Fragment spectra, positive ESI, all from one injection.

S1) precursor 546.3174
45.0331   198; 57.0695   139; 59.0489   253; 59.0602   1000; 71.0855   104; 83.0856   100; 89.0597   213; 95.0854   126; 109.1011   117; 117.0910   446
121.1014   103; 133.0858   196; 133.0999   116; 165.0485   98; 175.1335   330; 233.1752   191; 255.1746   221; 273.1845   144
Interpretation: Small ions: 121.1014 C9H13+, 117.0910 C6H13O2+, 109.1011 C8H13+, 95.0854 C7H11+, 89.0597 C4H9O2+, 83.0856 C6H11+, 71.0855 C5H11+, 59.0602 C2H7N2+, 59.0489 C3H7O+, 57.0695 C4H9+, 45.0331 C2H5O+. Commonly read as 89.0597 (polyethylene glycol unit), though other structures fit. Retention 13.2 min.

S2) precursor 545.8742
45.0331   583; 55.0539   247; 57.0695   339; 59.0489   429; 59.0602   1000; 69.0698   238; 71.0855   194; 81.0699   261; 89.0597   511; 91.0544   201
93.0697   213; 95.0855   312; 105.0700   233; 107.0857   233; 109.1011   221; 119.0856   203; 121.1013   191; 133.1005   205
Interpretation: Small ions: 121.1013 C9H13+, 119.0856 C9H11+, 109.1011 C8H13+, 107.0857 C8H11+, 105.0700 C8H9+, 95.0855 C7H11+, 93.0697 C7H9+, 91.0544 C7H7+, 89.0597 C4H9O2+, 81.0699 C6H9+, 71.0855 C5H11+, 69.0698 C5H9+, 59.0602 C2H7N2+, 59.0489 C3H7O+, 57.0695 C4H9+, 55.0539 C4H7+, 45.0331 C2H5O+. Commonly read as 91.0544 (benzyl or tropylium), 89.0597 (polyethylene glycol unit), though other structures fit. Retention 13.3 min.

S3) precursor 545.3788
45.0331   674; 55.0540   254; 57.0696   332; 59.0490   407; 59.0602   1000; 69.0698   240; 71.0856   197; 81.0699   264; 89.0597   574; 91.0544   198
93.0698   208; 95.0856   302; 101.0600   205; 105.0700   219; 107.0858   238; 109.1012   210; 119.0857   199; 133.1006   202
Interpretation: Best ion formula, uncertain: C28H53N2O8+. The call may need more than this one scan. Confidence 0.68. Retention 13.3 min.
Peak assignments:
45.0331 C2H5O+
55.0540 C4H7+
57.0696 C4H9+
59.0490 C3H7O+
59.0602 C2H7N2+
69.0698 C5H9+
71.0856 C5H11+
81.0699 C6H9+
91.0544 C7H7+
93.0698 C7H9+
95.0856 C7H11+
101.0600 C5H9O2+
105.0700 C8H9+
107.0858 C8H11+
109.1012 C8H13+
119.0857 C9H11+
Structure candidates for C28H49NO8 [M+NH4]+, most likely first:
CCCCCCCCCc1ccc(OCCOCCOCCOCCOCCOCCOC(N)=O)cc1 (in silico) 0.10
other 0.90

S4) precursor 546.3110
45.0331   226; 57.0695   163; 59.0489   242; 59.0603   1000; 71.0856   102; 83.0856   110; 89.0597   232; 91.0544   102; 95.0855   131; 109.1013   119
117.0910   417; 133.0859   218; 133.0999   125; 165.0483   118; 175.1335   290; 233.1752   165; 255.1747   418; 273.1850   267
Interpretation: Small ions: 117.0910 C6H13O2+, 109.1013 C8H13+, 95.0855 C7H11+, 91.0544 C7H7+, 89.0597 C4H9O2+, 83.0856 C6H11+, 71.0856 C5H11+, 59.0603 C2H7N2+, 59.0489 C3H7O+, 57.0695 C4H9+, 45.0331 C2H5O+. Commonly read as 89.0597 (polyethylene glycol unit), though other structures fit. Retention 13.2 min.

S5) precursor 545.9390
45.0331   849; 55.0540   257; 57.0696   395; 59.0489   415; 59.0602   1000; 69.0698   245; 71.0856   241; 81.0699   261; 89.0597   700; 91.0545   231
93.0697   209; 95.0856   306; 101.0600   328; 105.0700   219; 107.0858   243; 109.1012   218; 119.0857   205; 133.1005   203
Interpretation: Small ions: 119.0857 C9H11+, 109.1012 C8H13+, 107.0858 C8H11+, 105.0700 C8H9+, 101.0600 C5H9O2+, 95.0856 C7H11+, 93.0697 C7H9+, 91.0545 C7H7+, 89.0597 C4H9O2+, 81.0699 C6H9+, 71.0856 C5H11+, 69.0698 C5H9+, 59.0602 C2H7N2+, 59.0489 C3H7O+, 57.0696 C4H9+, 55.0540 C4H7+, 45.0331 C2H5O+. Commonly read as 91.0545 (benzyl or tropylium), 89.0597 (polyethylene glycol unit), though other structures fit. Retention 13.4 min.

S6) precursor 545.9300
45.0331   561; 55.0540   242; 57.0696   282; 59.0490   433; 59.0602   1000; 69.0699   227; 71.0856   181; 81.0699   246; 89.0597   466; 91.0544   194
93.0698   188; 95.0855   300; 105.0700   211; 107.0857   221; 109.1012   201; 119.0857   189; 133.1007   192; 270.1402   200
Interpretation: Small ions: 119.0857 C9H11+, 109.1012 C8H13+, 107.0857 C8H11+, 105.0700 C8H9+, 95.0855 C7H11+, 93.0698 C7H9+, 91.0544 C7H7+, 89.0597 C4H9O2+, 81.0699 C6H9+, 71.0856 C5H11+, 69.0699 C5H9+, 59.0602 C2H7N2+, 59.0490 C3H7O+, 57.0696 C4H9+, 55.0540 C4H7+, 45.0331 C2H5O+. Commonly read as 91.0544 (benzyl or tropylium), 89.0597 (polyethylene glycol unit), though other structures fit. Retention 13.3 min.

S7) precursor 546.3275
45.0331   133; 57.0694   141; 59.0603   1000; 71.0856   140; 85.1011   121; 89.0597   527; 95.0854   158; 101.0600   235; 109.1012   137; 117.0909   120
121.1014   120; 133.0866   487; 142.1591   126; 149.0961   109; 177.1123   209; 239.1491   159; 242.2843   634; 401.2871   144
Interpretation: Small ions: 149.0961 C10H13O+, 142.1591 C9H20N+, 121.1014 C9H13+, 117.0909 C6H13O2+, 109.1012 C8H13+, 101.0600 C5H9O2+, 95.0854 C7H11+, 89.0597 C4H9O2+, 85.1011 C6H13+, 71.0856 C5H11+, 59.0603 C2H7N2+, 45.0331 C2H5O+. Commonly read as 89.0597 (polyethylene glycol unit), though other structures fit. Retention 13.4 min.

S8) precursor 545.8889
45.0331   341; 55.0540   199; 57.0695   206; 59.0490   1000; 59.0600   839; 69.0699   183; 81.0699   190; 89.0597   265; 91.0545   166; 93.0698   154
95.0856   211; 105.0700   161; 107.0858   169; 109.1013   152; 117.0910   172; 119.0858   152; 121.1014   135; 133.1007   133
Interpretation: Small ions: 121.1014 C9H13+, 119.0858 C9H11+, 117.0910 C6H13O2+, 109.1013 C8H13+, 107.0858 C8H11+, 105.0700 C8H9+, 95.0856 C7H11+, 93.0698 C7H9+, 91.0545 C7H7+, 89.0597 C4H9O2+, 81.0699 C6H9+, 69.0699 C5H9+, 59.0600 C2H7N2+, 59.0490 C3H7O+, 57.0695 C4H9+, 55.0540 C4H7+, 45.0331 C2H5O+. Commonly read as 91.0545 (benzyl or tropylium), 89.0597 (polyethylene glycol unit), though other structures fit. Retention 13.2 min.

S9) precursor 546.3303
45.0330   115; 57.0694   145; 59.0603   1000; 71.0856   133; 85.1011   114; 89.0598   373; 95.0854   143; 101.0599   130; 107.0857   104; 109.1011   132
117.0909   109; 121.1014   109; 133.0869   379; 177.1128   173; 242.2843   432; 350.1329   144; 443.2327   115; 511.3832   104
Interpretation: Small ions: 121.1014 C9H13+, 117.0909 C6H13O2+, 109.1011 C8H13+, 107.0857 C8H11+, 101.0599 C5H9O2+, 95.0854 C7H11+, 89.0598 C4H9O2+, 85.1011 C6H13+, 71.0856 C5H11+, 59.0603 C2H7N2+. Commonly read as 89.0598 (polyethylene glycol unit), though other structures fit. Retention 13.3 min.

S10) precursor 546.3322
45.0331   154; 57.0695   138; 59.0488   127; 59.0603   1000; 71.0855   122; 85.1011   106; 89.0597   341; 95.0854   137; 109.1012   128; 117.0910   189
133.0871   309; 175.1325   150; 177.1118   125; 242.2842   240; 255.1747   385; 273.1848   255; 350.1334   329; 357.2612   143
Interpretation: Small ions: 117.0910 C6H13O2+, 109.1012 C8H13+, 95.0854 C7H11+, 89.0597 C4H9O2+, 85.1011 C6H13+, 71.0855 C5H11+, 59.0603 C2H7N2+, 59.0488 C3H7O+, 57.0695 C4H9+, 45.0331 C2H5O+. Commonly read as 89.0597 (polyethylene glycol unit), though other structures fit. Retention 13.3 min.

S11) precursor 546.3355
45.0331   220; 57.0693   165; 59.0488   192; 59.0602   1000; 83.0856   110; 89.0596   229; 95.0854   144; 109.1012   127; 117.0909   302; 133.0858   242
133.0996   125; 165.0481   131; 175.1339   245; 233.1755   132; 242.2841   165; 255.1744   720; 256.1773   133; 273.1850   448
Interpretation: Small ions: 117.0909 C6H13O2+, 109.1012 C8H13+, 95.0854 C7H11+, 89.0596 C4H9O2+, 83.0856 C6H11+, 59.0602 C2H7N2+, 59.0488 C3H7O+, 45.0331 C2H5O+. Commonly read as 89.0596 (polyethylene glycol unit), though other structures fit. Retention 13.3 min.

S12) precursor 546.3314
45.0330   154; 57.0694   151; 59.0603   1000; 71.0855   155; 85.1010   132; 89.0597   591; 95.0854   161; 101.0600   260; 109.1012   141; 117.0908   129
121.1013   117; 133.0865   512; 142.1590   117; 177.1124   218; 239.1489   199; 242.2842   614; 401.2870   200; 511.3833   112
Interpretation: Small ions: 142.1590 C9H20N+, 121.1013 C9H13+, 117.0908 C6H13O2+, 109.1012 C8H13+, 101.0600 C5H9O2+, 95.0854 C7H11+, 89.0597 C4H9O2+, 85.1010 C6H13+, 71.0855 C5H11+, 59.0603 C2H7N2+. Commonly read as 89.0597 (polyethylene glycol unit), though other structures fit. Retention 13.4 min.

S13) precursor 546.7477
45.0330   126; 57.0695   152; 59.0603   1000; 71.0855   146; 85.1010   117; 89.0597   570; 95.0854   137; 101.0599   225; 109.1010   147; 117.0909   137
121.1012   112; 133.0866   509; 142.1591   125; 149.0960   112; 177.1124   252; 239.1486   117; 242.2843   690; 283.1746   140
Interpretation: Small ions: 149.0960 C10H13O+, 142.1591 C9H20N+, 121.1012 C9H13+, 117.0909 C6H13O2+, 109.1010 C8H13+, 101.0599 C5H9O2+, 95.0854 C7H11+, 89.0597 C4H9O2+, 85.1010 C6H13+, 71.0855 C5H11+, 59.0603 C2H7N2+, 57.0695 C4H9+. Commonly read as 89.0597 (polyethylene glycol unit), though other structures fit. Retention 13.4 min.

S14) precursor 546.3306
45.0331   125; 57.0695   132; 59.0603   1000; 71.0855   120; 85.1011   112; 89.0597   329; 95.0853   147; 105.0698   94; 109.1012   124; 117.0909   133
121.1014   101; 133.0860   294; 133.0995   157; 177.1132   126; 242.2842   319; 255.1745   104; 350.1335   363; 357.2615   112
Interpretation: Small ions: 121.1014 C9H13+, 117.0909 C6H13O2+, 109.1012 C8H13+, 105.0698 C8H9+, 95.0853 C7H11+, 89.0597 C4H9O2+, 85.1011 C6H13+, 71.0855 C5H11+, 59.0603 C2H7N2+, 57.0695 C4H9+, 45.0331 C2H5O+. Commonly read as 89.0597 (polyethylene glycol unit), though other structures fit. Retention 13.3 min.

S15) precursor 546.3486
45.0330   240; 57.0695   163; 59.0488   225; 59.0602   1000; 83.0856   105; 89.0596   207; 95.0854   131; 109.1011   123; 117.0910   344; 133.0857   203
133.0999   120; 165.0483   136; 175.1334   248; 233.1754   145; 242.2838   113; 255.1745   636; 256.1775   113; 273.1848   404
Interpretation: Small ions: 117.0910 C6H13O2+, 109.1011 C8H13+, 95.0854 C7H11+, 89.0596 C4H9O2+, 83.0856 C6H11+, 59.0602 C2H7N2+, 59.0488 C3H7O+, 57.0695 C4H9+. Commonly read as 89.0596 (polyethylene glycol unit), though other structures fit. Retention 13.3 min.

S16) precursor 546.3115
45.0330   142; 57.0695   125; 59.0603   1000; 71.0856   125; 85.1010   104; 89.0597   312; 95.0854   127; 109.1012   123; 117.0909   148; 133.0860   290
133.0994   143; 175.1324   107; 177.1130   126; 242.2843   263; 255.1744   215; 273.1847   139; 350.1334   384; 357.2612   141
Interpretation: Small ions: 117.0909 C6H13O2+, 109.1012 C8H13+, 95.0854 C7H11+, 89.0597 C4H9O2+, 85.1010 C6H13+, 71.0856 C5H11+, 59.0603 C2H7N2+, 57.0695 C4H9+. Commonly read as 89.0597 (polyethylene glycol unit), though other structures fit. Retention 13.3 min.

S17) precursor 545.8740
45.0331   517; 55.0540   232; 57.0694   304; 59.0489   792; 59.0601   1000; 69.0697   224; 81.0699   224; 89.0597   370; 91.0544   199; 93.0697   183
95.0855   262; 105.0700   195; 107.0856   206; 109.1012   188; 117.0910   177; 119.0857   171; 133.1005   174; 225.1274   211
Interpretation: Small ions: 119.0857 C9H11+, 117.0910 C6H13O2+, 109.1012 C8H13+, 107.0856 C8H11+, 105.0700 C8H9+, 95.0855 C7H11+, 93.0697 C7H9+, 91.0544 C7H7+, 89.0597 C4H9O2+, 81.0699 C6H9+, 69.0697 C5H9+, 59.0601 C2H7N2+, 59.0489 C3H7O+, 55.0540 C4H7+, 45.0331 C2H5O+. Commonly read as 91.0544 (benzyl or tropylium), 89.0597 (polyethylene glycol unit), though other structures fit. Retention 13.3 min.

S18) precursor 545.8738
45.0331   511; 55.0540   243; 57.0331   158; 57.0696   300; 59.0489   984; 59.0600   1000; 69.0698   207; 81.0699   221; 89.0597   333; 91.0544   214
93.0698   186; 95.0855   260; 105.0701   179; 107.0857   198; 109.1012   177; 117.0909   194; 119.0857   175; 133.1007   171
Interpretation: Small ions: 119.0857 C9H11+, 117.0909 C6H13O2+, 109.1012 C8H13+, 107.0857 C8H11+, 105.0701 C8H9+, 95.0855 C7H11+, 93.0698 C7H9+, 91.0544 C7H7+, 89.0597 C4H9O2+, 81.0699 C6H9+, 69.0698 C5H9+, 59.0600 C2H7N2+, 59.0489 C3H7O+, 57.0696 C4H9+, 57.0331 C3H5O+, 55.0540 C4H7+, 45.0331 C2H5O+. Commonly read as 91.0544 (benzyl or tropylium), 89.0597 (polyethylene glycol unit), though other structures fit. Retention 13.2 min.

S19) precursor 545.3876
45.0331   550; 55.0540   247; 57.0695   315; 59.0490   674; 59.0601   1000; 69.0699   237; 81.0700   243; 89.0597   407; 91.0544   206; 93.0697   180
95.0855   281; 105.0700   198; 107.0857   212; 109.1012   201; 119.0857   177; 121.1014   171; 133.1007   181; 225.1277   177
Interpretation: Small ions: 121.1014 C9H13+, 119.0857 C9H11+, 109.1012 C8H13+, 107.0857 C8H11+, 105.0700 C8H9+, 95.0855 C7H11+, 93.0697 C7H9+, 91.0544 C7H7+, 89.0597 C4H9O2+, 81.0700 C6H9+, 69.0699 C5H9+, 59.0601 C2H7N2+, 59.0490 C3H7O+, 57.0695 C4H9+, 55.0540 C4H7+, 45.0331 C2H5O+. Commonly read as 91.0544 (benzyl or tropylium), 89.0597 (polyethylene glycol unit), though other structures fit. Retention 13.3 min.

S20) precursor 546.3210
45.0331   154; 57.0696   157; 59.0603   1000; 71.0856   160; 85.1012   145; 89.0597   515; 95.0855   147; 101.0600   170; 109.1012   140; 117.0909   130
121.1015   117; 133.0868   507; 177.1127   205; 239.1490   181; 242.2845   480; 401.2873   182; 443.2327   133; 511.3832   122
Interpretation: Small ions: 121.1015 C9H13+, 117.0909 C6H13O2+, 109.1012 C8H13+, 101.0600 C5H9O2+, 95.0855 C7H11+, 89.0597 C4H9O2+, 85.1012 C6H13+, 71.0856 C5H11+, 59.0603 C2H7N2+, 57.0696 C4H9+, 45.0331 C2H5O+. Commonly read as 89.0597 (polyethylene glycol unit), though other structures fit. Retention 13.4 min.

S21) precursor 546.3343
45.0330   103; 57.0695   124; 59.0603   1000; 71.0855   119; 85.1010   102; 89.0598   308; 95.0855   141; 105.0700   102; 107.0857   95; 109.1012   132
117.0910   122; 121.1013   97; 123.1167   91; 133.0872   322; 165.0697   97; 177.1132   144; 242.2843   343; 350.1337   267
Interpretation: Small ions: 123.1167 C9H15+, 121.1013 C9H13+, 117.0910 C6H13O2+, 109.1012 C8H13+, 107.0857 C8H11+, 105.0700 C8H9+, 95.0855 C7H11+, 89.0598 C4H9O2+, 85.1010 C6H13+, 71.0855 C5H11+, 59.0603 C2H7N2+, 57.0695 C4H9+. Commonly read as 89.0598 (polyethylene glycol unit), though other structures fit. Retention 13.3 min.

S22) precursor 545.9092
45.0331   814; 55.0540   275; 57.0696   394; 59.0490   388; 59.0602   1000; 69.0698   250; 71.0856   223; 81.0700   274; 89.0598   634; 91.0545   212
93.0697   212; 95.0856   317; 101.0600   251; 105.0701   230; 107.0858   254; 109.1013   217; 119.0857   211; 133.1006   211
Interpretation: Small ions: 119.0857 C9H11+, 109.1013 C8H13+, 107.0858 C8H11+, 105.0701 C8H9+, 101.0600 C5H9O2+, 95.0856 C7H11+, 93.0697 C7H9+, 91.0545 C7H7+, 89.0598 C4H9O2+, 81.0700 C6H9+, 71.0856 C5H11+, 69.0698 C5H9+, 59.0602 C2H7N2+, 59.0490 C3H7O+, 57.0696 C4H9+, 55.0540 C4H7+, 45.0331 C2H5O+. Commonly read as 91.0545 (benzyl or tropylium), 89.0598 (polyethylene glycol unit), though other structures fit. Retention 13.4 min.

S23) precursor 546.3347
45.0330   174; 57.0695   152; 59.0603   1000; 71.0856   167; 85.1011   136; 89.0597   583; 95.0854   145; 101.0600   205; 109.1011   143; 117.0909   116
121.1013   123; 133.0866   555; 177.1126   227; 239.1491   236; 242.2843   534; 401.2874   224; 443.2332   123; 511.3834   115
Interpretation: Small ions: 121.1013 C9H13+, 117.0909 C6H13O2+, 109.1011 C8H13+, 101.0600 C5H9O2+, 95.0854 C7H11+, 89.0597 C4H9O2+, 85.1011 C6H13+, 71.0856 C5H11+, 59.0603 C2H7N2+, 57.0695 C4H9+. Commonly read as 89.0597 (polyethylene glycol unit), though other structures fit. Retention 13.4 min.

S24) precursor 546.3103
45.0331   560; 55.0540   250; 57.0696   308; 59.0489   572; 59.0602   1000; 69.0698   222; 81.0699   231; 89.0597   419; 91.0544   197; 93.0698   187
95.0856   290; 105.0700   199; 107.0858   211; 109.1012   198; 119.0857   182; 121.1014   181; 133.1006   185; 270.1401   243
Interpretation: Small ions: 121.1014 C9H13+, 119.0857 C9H11+, 109.1012 C8H13+, 107.0858 C8H11+, 105.0700 C8H9+, 95.0856 C7H11+, 93.0698 C7H9+, 91.0544 C7H7+, 89.0597 C4H9O2+, 81.0699 C6H9+, 69.0698 C5H9+, 59.0602 C2H7N2+, 59.0489 C3H7O+, 57.0696 C4H9+, 55.0540 C4H7+, 45.0331 C2H5O+. Commonly read as 91.0544 (benzyl or tropylium), 89.0597 (polyethylene glycol unit), though other structures fit. Retention 13.3 min.

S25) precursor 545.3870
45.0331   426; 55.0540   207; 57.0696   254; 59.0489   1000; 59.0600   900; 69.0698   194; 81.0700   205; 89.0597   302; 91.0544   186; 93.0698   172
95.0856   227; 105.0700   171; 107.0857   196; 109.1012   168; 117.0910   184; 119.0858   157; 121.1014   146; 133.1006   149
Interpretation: Small ions: 121.1014 C9H13+, 119.0858 C9H11+, 117.0910 C6H13O2+, 109.1012 C8H13+, 107.0857 C8H11+, 105.0700 C8H9+, 95.0856 C7H11+, 93.0698 C7H9+, 91.0544 C7H7+, 89.0597 C4H9O2+, 81.0700 C6H9+, 69.0698 C5H9+, 59.0600 C2H7N2+, 59.0489 C3H7O+, 57.0696 C4H9+, 55.0540 C4H7+, 45.0331 C2H5O+. Commonly read as 91.0544 (benzyl or tropylium), 89.0597 (polyethylene glycol unit), though other structures fit. Retention 13.2 min.

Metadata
Source given for the study: Water
Material: river water passive sampler extract
Method: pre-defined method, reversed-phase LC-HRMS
